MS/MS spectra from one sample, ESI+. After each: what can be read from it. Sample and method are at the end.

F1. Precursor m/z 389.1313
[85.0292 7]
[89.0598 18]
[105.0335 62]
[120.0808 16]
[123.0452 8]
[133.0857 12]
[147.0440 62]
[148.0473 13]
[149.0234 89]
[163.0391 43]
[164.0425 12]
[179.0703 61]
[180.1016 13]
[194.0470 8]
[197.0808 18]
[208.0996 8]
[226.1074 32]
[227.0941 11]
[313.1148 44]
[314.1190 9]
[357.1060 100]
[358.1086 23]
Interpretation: Best ion formula, uncertain: C17H22N2NaO7+. Another ion of the same compound would help confirm this. Retention 111 s.
Fragment ions: 357.1060 C16H18N2NaO6+ (loss of CH4O); 313.1148 C15H18N2NaO4+ (loss of C2H4O3); 227.0941 C14H13NO2+•; 226.1074 C11H16NO4+; 197.0808 C10H13O4+; 180.1016 C10H14NO2+; 179.0703 C10H11O3+; 163.0391 C9H7O3+; 149.0234 C8H5O3+; 147.0440 C9H7O2+; 120.0808 C8H10N+; 105.0335 C7H5O+; 89.0598 C4H9O2+; 85.0292 C4H5O2+

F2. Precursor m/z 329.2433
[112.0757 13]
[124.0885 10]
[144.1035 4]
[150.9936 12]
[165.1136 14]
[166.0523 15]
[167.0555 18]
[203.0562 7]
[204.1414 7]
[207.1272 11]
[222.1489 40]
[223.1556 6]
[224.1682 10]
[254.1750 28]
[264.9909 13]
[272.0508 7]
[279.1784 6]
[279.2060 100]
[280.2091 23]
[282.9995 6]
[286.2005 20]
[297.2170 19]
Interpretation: Best ion formula, uncertain: C17H33N2O4+. Retention 109 s.
Fragment ions: 297.2170 C16H29N2O3+ (loss of CH4O); 286.2005 C15H28NO4+ (loss of C2H5N); 279.2060 C16H27N2O2+ (loss of CH6O2); 254.1750 C14H24NO3+ (loss of C3H9NO); 112.0757 C6H10NO+

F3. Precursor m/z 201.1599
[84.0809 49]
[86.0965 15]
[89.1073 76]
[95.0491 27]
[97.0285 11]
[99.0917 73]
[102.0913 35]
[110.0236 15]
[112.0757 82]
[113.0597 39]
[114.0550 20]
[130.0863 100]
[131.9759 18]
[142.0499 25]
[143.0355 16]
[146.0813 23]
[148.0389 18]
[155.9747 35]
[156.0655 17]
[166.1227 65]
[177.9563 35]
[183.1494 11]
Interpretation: Best ion formula, uncertain: C10H21N2O2+. Retention 31 s.
Fragment ions: 183.1494 C10H19N2O+ (loss of H2O); 166.1227 C10H16NO+ (loss of H2O + NH3); 130.0863 C6H12NO2+ (loss of C4H9N); 114.0550 C5H8NO2+ (loss of C5H13N); 113.0597 C6H9O2+ (loss of C4H12N2); 112.0757 C6H10NO+ (loss of C4H11NO); 102.0913 C5H12NO+ (loss of C5H9NO); 99.0917 C5H11N2+; 97.0285 C5H5O2+; 95.0491 C6H7O+; 89.1073 C4H13N2+; 86.0965 C5H12N+; 84.0809 C5H10N+

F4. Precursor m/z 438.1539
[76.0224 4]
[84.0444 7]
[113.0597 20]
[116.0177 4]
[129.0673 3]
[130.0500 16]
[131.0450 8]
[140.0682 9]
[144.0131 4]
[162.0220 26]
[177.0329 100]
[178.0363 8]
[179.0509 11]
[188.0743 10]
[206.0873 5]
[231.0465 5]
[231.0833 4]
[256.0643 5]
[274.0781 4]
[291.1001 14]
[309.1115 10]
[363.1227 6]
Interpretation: Candidate ion formulas, none certain: C16H28N3O9S+ (score 0.15, explains 92%). Fragments with one fitting formula: 130.0500 C5H8NO3+, 84.0444 C4H6NO+. Retention 35 s.

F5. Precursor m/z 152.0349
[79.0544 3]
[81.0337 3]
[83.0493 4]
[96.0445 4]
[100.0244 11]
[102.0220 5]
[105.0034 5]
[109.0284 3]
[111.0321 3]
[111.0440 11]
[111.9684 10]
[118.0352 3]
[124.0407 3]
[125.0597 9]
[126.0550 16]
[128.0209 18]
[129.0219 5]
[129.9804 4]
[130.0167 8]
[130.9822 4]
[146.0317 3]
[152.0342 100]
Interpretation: Best ion formula, uncertain: C7H6NO3+. The call may need more than this one scan. Retention 30 s.

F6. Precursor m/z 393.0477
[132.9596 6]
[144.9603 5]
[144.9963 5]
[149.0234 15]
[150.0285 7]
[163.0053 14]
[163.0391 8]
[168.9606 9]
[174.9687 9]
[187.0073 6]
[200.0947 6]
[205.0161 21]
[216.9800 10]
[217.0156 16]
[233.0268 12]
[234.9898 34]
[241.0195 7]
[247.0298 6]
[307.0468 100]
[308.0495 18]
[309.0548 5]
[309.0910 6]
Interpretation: Losses from the precursor: C3H2O3 to 307.0468, C6H8O6 to 217.0156. Retention 40 s.

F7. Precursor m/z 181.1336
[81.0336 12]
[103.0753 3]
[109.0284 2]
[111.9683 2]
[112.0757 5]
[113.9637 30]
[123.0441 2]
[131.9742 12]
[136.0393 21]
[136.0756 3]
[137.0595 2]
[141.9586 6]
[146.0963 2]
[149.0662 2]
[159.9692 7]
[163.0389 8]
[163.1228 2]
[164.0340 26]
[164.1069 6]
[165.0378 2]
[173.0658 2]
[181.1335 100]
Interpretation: Best ion formula, uncertain: C10H17N2O+. The call may need more than this one scan. Retention 39 s.

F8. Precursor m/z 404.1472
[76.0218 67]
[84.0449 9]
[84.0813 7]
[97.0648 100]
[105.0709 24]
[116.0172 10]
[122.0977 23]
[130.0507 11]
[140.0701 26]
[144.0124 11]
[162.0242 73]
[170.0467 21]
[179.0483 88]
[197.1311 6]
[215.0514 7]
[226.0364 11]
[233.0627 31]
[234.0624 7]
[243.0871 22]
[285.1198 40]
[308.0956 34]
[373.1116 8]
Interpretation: Likely formula C16H25N3O7S ([M+H]+, ion C16H26N3O7S+). Likely class: Carboxylic acids and derivatives. Retention 40 s.
Fragment ions: 308.0956 C15H18NO4S+ (loss of CH8N2O3); 285.1198 C13H19NO6+•; 243.0871 C11H15O6+; 233.0627 C13H13O2S+; 170.0467 C10H6N2O+•; 162.0242 C8H6N2S+•; 144.0124 C5H6NO2S+; 140.0701 C7H10NO2+; 130.0507 C5H8NO3+; 116.0172 C4H6NOS+; 105.0709 C8H9+; 97.0648 C6H9O+; 84.0813 C5H10N+; 84.0449 C4H6NO+; 76.0218 C2H6NS+

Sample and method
Source: Zea mays with Bacillus subtilis
Acquired on: Q-Exactive
Study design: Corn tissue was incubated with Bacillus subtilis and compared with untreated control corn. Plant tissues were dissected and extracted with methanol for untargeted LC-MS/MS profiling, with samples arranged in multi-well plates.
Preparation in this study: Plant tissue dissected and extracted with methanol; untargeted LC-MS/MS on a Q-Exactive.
Material: corn plant tissue
Treatment: Bacillus subtilis inoculation
Extract: methanol
Data set: Corn-Bacillus Interaction V
